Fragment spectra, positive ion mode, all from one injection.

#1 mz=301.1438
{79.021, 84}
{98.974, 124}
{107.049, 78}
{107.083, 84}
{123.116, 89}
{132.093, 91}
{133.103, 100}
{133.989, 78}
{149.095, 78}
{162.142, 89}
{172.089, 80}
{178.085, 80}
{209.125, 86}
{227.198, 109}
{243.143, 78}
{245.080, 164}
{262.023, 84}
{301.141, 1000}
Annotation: Best ion formula, uncertain: C16H22NaO4+. Elutes at 535 s.

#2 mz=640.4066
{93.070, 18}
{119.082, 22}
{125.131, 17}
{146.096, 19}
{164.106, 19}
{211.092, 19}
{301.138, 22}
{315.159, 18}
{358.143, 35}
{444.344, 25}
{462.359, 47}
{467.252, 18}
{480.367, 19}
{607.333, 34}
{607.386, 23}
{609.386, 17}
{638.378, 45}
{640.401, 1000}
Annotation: Likely the lipid HexCer 26:2;O4 (C32H59NO10, [M+Na]+). This ion alone may not settle the call. Elutes at 579 s.
Peak formulas, by exact mass: 93.070 = C7H9+; 146.096 = C10H12N+; 164.106 = C10H14NO+; 211.092 = C9H16NaO4+; 315.159 = C19H23O4+; 444.344 = C26H47NNaO3+; 462.359 = C28H48NO4+; 609.386 = C31H56NNaO9+•; 640.401 = C32H59NNaO10+ precursor

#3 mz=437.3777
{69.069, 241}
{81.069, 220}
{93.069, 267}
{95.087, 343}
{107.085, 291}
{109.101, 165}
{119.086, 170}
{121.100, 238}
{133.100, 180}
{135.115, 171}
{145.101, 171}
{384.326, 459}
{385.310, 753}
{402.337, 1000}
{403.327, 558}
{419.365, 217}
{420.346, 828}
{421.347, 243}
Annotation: Best ion formula, uncertain: C26H49N2O3+. Elutes at 636 s.
Peak formulas, by exact mass: 81.069 = C6H9+; 93.069 = C7H9+; 107.085 = C8H11+; 109.101 = C8H13+; 119.086 = C9H11+; 121.100 = C9H13+; 133.100 = C10H13+; 145.101 = C11H13+; 384.326 = C26H42NO+ (2 H2O + NH3 lost); 402.337 = C26H44NO2+ (H2O + NH3 lost); 419.365 = C26H47N2O2+ (H2O lost); 420.346 = C26H46NO3+ (NH3 lost)

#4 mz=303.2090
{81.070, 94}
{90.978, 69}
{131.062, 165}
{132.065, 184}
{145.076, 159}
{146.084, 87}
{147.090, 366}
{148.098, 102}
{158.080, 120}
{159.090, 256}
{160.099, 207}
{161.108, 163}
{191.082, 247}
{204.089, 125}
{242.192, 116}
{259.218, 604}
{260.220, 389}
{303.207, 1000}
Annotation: Best ion formula, uncertain: C18H27N2O2+. Elutes at 502 s.
Peak formulas, by exact mass: 81.070 = C6H9+; 145.076 = C9H9N2+; 146.084 = C9H10N2+•; 159.090 = C10H11N2+; 160.099 = C10H12N2+•; 161.108 = C10H13N2+; 191.082 = C10H11N2O2+; 204.089 = C11H12N2O2+•; 259.218 = C17H27N2+ (CO2 lost); 303.207 = C18H27N2O2+ precursor
Candidates for C18H26N2O2 [M+H]+, with the chance of each: 2-decan-3-ylpyrrolo[3,2-b]pyridine-1-carboxylic acid, CCCCCCCC(CC)c1cc2ncccc2n1C(=O)O (20%); none of these (80%)

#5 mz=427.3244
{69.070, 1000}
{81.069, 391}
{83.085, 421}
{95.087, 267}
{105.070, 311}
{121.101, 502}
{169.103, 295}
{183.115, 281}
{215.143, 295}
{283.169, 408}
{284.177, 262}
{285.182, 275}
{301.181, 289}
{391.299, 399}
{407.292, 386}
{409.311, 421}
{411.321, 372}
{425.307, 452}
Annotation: C28H43O3+; most likely C28H42O3 as [M+H]+. No structure assigned. Elutes at 606 s.
Peak formulas, by exact mass: 69.070 = C5H9+; 81.069 = C6H9+; 83.085 = C6H11+; 105.070 = C8H9+; 121.101 = C9H13+; 183.115 = C14H15+; 215.143 = C15H19O+; 283.169 = C19H23O2+; 284.177 = C19H24O2+•; 285.182 = C19H25O2+; 301.181 = C19H25O3+; 391.299 = C28H39O+ (2 H2O lost); 409.311 = C28H41O2+ (H2O lost)

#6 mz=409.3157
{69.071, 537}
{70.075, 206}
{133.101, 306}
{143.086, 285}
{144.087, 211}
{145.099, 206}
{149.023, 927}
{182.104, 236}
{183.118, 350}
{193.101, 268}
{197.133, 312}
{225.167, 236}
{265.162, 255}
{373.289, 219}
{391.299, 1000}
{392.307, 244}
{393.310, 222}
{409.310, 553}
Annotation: Best ion formula, uncertain: C28H41O2+. A better scan would help confirm this. Elutes at 615 s.

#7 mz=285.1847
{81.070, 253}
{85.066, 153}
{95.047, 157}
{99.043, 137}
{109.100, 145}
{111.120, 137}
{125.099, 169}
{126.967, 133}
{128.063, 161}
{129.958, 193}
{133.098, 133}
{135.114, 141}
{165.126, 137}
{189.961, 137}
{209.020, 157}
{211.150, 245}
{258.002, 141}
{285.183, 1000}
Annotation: Best ion formula, uncertain: C17H26NaO2+. Elutes at 497 s.

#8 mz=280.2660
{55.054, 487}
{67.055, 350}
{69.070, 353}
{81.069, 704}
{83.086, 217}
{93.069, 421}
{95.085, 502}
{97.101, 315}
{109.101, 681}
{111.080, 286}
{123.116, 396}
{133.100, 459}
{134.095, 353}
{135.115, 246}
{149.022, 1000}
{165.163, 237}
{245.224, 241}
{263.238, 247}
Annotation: Composition C18H34NO+; not identified further. Elutes at 632 s.
Peak formulas, by exact mass: 55.054 = C4H7+; 67.055 = C5H7+; 69.070 = C5H9+; 81.069 = C6H9+; 83.086 = C6H11+; 93.069 = C7H9+; 95.085 = C7H11+; 97.101 = C7H13+; 109.101 = C8H13+; 111.080 = C7H11O+; 123.116 = C9H15+; 134.095 = C9H12N+; 165.163 = C12H21+; 263.238 = C18H31O+ (NH3 lost)

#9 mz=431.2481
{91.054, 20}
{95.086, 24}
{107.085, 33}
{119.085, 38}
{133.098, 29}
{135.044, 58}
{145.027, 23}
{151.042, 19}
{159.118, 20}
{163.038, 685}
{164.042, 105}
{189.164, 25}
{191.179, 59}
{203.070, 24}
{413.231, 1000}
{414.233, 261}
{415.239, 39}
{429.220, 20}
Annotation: [M+H]+ of C25H34O6; probably Stachybotrysin B, CC(=O)OC1CCC2(C)C(CCC(C)C23Cc2c(O)cc(CO)c(C=O)c2O3)C1(C)C or a near isomer. Elutes at 565 s.
Peak formulas, by exact mass: 135.044 = C8H7O2+; 163.038 = C9H7O3+; 191.179 = C14H23+; 413.231 = C25H33O5+ (H2O lost)
Candidates for C25H34O6 [M+H]+, with the chance of each: Stachybotrysin B, CC(=O)OC1CCC2(C)C(CCC(C)C23Cc2c(O)cc(CO)c(C=O)c2O3)C1(C)C (25%); Myrothecisin C, CC(=O)OC1CC=C2C(CCC(C)C2(C)Cc2c(O)cc(CO)c(C=O)c2O)C1(C)C (6%); Hongoquercin B, CC(=O)OC1CCC2(C)C3Cc4c(cc(C)c(C(=O)O)c4O)OC3(C)CCC2C1(C)C (4%); CC(=O)OC1CCC2(C)C(CCC(C)C23Cc2c(cc(CO)c(C=O)c2O)O3)C1(C)C (in silico) (3%); none of these (62%)

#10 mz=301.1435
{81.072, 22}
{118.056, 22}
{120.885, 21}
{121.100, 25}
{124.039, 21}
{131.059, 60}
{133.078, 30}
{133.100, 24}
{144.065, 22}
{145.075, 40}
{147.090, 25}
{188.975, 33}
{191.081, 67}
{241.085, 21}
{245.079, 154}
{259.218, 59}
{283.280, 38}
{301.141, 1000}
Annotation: [M+Na]+ of C16H22O4; a weak lead is Dibutyl phthalate, CCCCOC(=O)c1ccccc1C(=O)OCCCC or something close to it. Elutes at 545 s.

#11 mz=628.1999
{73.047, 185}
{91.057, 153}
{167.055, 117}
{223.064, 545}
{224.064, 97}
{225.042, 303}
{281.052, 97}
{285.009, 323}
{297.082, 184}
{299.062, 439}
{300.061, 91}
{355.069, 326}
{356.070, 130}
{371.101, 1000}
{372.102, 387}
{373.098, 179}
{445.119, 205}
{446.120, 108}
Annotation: Reads as siloxane background ion. Elutes at 645 s.

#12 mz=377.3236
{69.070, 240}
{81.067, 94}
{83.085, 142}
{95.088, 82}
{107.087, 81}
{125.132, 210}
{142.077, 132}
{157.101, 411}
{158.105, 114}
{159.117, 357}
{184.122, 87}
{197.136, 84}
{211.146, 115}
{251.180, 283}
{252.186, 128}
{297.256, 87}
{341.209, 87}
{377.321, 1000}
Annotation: Best ion formula, uncertain: C28H41+. Elutes at 584 s.
Peak formulas, by exact mass: 69.070 = C5H9+; 83.085 = C6H11+; 125.132 = C9H17+; 142.077 = C11H10+•; 157.101 = C12H13+; 159.117 = C12H15+; 251.180 = C19H23+; 297.256 = C22H33+ (C6H8 lost); 377.321 = C28H41+ precursor
Candidates, with the chance of each: 5,6-Epoxyergosterol, CC(C)C(C)C=CC(C)C1CCC2C3=CC4OC45CC(O)CCC5(C)C3CCC21C as [M+H-2H2O]+ (20%); 1alpha-hydroxyvitamin D2, C=C1C(=CC=C2CCCC3(C)C2CCC3C(C)C=CC(C)C(C)C)CC(O)CC1O as [M+H-2H2O]+ (10%); CC(C)C(C)C=CC(C)C1CCC2C3=C=C=C4C=CCCC4(C)C3CCC21C as [M+H]+ (4%); none of these (66%)

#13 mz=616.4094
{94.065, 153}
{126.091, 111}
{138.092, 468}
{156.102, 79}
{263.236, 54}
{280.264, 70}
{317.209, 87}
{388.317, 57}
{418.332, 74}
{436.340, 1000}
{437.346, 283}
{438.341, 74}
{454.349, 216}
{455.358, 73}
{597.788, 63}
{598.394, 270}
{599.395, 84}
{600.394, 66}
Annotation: C32H58NO10+; most likely C32H57NO10 as [M+H]+. No structure assigned. Elutes at 555 s.
Peak formulas, by exact mass: 94.065 = C6H8N+; 126.091 = C7H12NO+; 138.092 = C8H12NO+; 156.102 = C8H14NO2+; 263.236 = C18H31O+; 280.264 = C18H34NO+; 317.209 = C20H29O3+; 418.332 = C26H44NO3+; 436.340 = C26H46NO4+; 438.341 = C22H48NO7+; 454.349 = C26H48NO5+; 598.394 = C32H56NO9+ (H2O lost)

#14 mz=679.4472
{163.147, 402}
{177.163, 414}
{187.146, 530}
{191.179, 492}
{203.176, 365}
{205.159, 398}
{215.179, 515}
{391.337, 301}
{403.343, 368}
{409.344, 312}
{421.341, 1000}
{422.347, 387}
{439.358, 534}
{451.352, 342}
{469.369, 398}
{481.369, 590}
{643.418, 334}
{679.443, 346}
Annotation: Best ion formula, uncertain: C38H63O10+. Elutes at 554 s.
Peak formulas, by exact mass: 177.163 = C13H21+; 191.179 = C14H23+; 205.159 = C14H21O+; 215.179 = C16H23+; 391.337 = C29H43+; 403.343 = C23H47O5+; 409.344 = C29H45O+; 439.358 = C30H47O2+; 469.369 = C31H49O3+; 481.369 = C32H49O3+; 643.418 = C38H59O8+ (2 H2O lost); 679.443 = C38H63O10+ precursor

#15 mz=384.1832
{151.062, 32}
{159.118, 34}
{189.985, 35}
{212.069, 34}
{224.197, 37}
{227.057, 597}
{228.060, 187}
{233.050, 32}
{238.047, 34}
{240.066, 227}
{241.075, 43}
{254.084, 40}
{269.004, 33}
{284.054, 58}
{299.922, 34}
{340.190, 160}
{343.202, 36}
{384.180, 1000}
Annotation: Best ion formula, uncertain: C22H26NO5+. Elutes at 501 s.
Peak formulas, by exact mass: 212.069 = C13H10NO2+; 227.057 = C13H9NO3+•; 240.066 = C14H10NO3+; 284.054 = C15H10NO5+; 340.190 = C21H26NO3+ (CO2 lost); 384.180 = C22H26NO5+ precursor

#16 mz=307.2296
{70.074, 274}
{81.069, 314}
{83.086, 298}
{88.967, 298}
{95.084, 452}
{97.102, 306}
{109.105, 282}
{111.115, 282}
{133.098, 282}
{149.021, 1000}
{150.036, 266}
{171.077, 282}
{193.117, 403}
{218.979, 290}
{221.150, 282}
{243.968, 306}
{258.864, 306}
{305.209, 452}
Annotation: Composition C19H31O3+; not identified further. Some main peaks are unassigned, so the spectrum may be mixed. Elutes at 516 s.

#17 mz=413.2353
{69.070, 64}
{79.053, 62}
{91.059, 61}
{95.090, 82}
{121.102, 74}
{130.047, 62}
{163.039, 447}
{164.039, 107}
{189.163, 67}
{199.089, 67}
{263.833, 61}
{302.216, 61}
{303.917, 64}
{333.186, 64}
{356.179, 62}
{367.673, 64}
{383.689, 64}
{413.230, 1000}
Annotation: Best ion formula, uncertain: C25H33O5+. Elutes at 568 s.

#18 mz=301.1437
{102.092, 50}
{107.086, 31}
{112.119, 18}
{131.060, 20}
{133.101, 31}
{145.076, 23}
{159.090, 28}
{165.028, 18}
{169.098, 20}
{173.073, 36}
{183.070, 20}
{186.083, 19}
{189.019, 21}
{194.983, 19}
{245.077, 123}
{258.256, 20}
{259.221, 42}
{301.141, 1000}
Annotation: Mass differences fit C4H8 to 245.077, C5H8O4 to 169.098. Fragments with one fitting formula: 133.101 C10H13+, 131.060 C8H7N2+, 107.086 C8H11+, 102.092 C5H12NO+. Elutes at 538 s.

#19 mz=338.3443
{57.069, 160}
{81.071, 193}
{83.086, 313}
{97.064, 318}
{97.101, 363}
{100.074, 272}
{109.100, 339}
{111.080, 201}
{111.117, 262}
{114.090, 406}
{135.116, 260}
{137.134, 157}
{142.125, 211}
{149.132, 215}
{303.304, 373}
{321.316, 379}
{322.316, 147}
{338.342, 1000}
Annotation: Tentatively the lipid FA 22:1 amide (C22H43NO, [M+H]+). Elutes at 636 s.
Peak formulas, by exact mass: 57.069 = C4H9+; 83.086 = C6H11+; 97.064 = C6H9O+; 97.101 = C7H13+; 100.074 = C5H10NO+; 109.100 = C8H13+; 111.080 = C7H11O+; 111.117 = C8H15+; 114.090 = C6H12NO+; 135.116 = C10H15+; 149.132 = C11H17+; 303.304 = C22H39+ (H2O + NH3 lost); 321.316 = C22H41O+ (NH3 lost); 338.342 = C22H44NO+ precursor

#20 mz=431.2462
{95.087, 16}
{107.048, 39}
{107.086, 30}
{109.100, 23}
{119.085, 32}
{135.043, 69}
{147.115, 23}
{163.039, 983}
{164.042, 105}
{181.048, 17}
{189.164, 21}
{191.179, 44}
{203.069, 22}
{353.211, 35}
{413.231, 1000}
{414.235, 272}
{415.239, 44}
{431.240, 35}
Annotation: [M+H]+ of C25H34O6; probably Stachybotrysin B, CC(=O)OC1CCC2(C)C(CCC(C)C23Cc2c(O)cc(CO)c(C=O)c2O3)C1(C)C or a near isomer. Elutes at 570 s.
Peak formulas, by exact mass: 135.043 = C8H7O2+; 163.039 = C9H7O3+; 191.179 = C14H23+; 413.231 = C25H33O5+ (H2O lost); 431.240 = C25H35O6+ precursor
Candidates for C25H34O6 [M+H]+, with the chance of each: Stachybotrysin B, CC(=O)OC1CCC2(C)C(CCC(C)C23Cc2c(O)cc(CO)c(C=O)c2O3)C1(C)C (25%); Myrothecisin C, CC(=O)OC1CC=C2C(CCC(C)C2(C)Cc2c(O)cc(CO)c(C=O)c2O)C1(C)C (6%); Hongoquercin B, CC(=O)OC1CCC2(C)C3Cc4c(cc(C)c(C(=O)O)c4O)OC3(C)CCC2C1(C)C (4%); CC(=O)OC1CCC2(C)C(CCC(C)C23Cc2c(cc(CO)c(C=O)c2O)O3)C1(C)C (in silico) (3%); none of these (62%)

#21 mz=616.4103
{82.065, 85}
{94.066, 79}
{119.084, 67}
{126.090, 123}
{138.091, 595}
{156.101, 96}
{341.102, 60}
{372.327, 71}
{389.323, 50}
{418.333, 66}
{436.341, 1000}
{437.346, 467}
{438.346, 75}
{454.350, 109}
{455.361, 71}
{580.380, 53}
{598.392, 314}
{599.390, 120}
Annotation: C32H58NO10+; most likely C32H57NO10 as [M+H]+. No structure assigned. Elutes at 562 s.
Peak formulas, by exact mass: 82.065 = C5H8N+; 94.066 = C6H8N+; 119.084 = C9H11+; 126.090 = C7H12NO+; 138.091 = C8H12NO+; 156.101 = C8H14NO2+; 372.327 = C25H42NO+; 389.323 = C22H45O5+; 418.333 = C26H44NO3+; 436.341 = C26H46NO4+; 454.350 = C26H48NO5+; 580.380 = C32H54NO8+ (2 H2O lost); 598.392 = C32H56NO9+ (H2O lost)

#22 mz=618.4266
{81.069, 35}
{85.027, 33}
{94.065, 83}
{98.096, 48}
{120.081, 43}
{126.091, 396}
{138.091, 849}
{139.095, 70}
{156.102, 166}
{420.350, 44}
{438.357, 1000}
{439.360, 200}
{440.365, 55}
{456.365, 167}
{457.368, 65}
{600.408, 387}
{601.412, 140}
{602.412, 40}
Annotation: Likely the lipid HexCer 26:2;O4 (C32H59NO10, [M+H]+). Elutes at 577 s.
Peak formulas, by exact mass: 94.065 = C6H8N+; 98.096 = C6H12N+; 120.081 = C8H10N+; 126.091 = C7H12NO+; 138.091 = C8H12NO+; 156.102 = C8H14NO2+; 438.357 = C26H48NO4+; 456.365 = C26H50NO5+; 600.408 = C32H58NO9+ (H2O lost)

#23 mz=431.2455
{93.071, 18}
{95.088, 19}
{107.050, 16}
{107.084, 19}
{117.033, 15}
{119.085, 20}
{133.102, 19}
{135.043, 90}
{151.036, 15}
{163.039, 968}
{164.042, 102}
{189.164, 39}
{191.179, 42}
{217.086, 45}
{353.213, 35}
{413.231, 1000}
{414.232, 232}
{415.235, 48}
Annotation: [M+H]+ of C25H34O6; probably Stachybotrysin B, CC(=O)OC1CCC2(C)C(CCC(C)C23Cc2c(O)cc(CO)c(C=O)c2O3)C1(C)C or a near isomer. Elutes at 567 s.
Peak formulas, by exact mass: 135.043 = C8H7O2+; 163.039 = C9H7O3+; 191.179 = C14H23+; 217.086 = C13H13O3+; 413.231 = C25H33O5+ (H2O lost)
Candidates for C25H34O6 [M+H]+, with the chance of each: Stachybotrysin B, CC(=O)OC1CCC2(C)C(CCC(C)C23Cc2c(O)cc(CO)c(C=O)c2O3)C1(C)C (25%); Myrothecisin C, CC(=O)OC1CC=C2C(CCC(C)C2(C)Cc2c(O)cc(CO)c(C=O)c2O)C1(C)C (6%); Hongoquercin B, CC(=O)OC1CCC2(C)C3Cc4c(cc(C)c(C(=O)O)c4O)OC3(C)CCC2C1(C)C (4%); CC(=O)OC1CCC2(C)C(CCC(C)C23Cc2c(cc(CO)c(C=O)c2O)O3)C1(C)C (in silico) (3%); none of these (62%)

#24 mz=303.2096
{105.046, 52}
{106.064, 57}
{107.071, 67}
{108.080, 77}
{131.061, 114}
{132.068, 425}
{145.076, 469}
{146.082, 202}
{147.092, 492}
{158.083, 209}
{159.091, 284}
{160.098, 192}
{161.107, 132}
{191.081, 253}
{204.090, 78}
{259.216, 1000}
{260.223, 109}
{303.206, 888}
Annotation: C18H27N2O2+; most likely C18H26N2O2 as [M+H]+. No structure assigned. Elutes at 506 s.
Peak formulas, by exact mass: 108.080 = C7H10N+; 131.061 = C8H7N2+; 132.068 = C8H8N2+•; 145.076 = C9H9N2+; 147.092 = C9H11N2+; 158.083 = C10H10N2+•; 159.091 = C10H11N2+; 161.107 = C10H13N2+; 191.081 = C10H11N2O2+; 259.216 = C17H27N2+ (CO2 lost); 303.206 = C18H27N2O2+ precursor

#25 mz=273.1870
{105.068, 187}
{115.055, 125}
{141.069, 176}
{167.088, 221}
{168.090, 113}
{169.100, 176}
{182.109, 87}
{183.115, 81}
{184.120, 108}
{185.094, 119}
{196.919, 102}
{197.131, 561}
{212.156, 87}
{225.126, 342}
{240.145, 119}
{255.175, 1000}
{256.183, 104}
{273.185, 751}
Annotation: Tentatively Galaxolidone, CC1COC(=O)c2cc3c(cc21)C(C)(C)C(C)C3(C)C (C18H24O2, [M+H]+). Elutes at 553 s.
Peak formulas, by exact mass: 115.055 = C9H7+; 141.069 = C11H9+; 169.100 = C13H13+; 197.131 = C15H17+ (C3H8O2 lost); 225.126 = C16H17O+ (C2H8O lost); 255.175 = C18H23O+ (H2O lost); 256.183 = C18H24O+•; 273.185 = C18H25O2+ precursor
Candidates for C18H24O2 [M+H]+, with the chance of each: Galaxolidone, CC1COC(=O)c2cc3c(cc21)C(C)(C)C(C)C3(C)C (50%); CC(=O)c1cc2c(cc1C(C)=O)C(C)(C)CCC2(C)C (4%); none of these (46%)

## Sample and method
Species: Stachybotrys
Mass spectrometer: Xevo G2 Q-Tof
Data set: Stachybotrys at
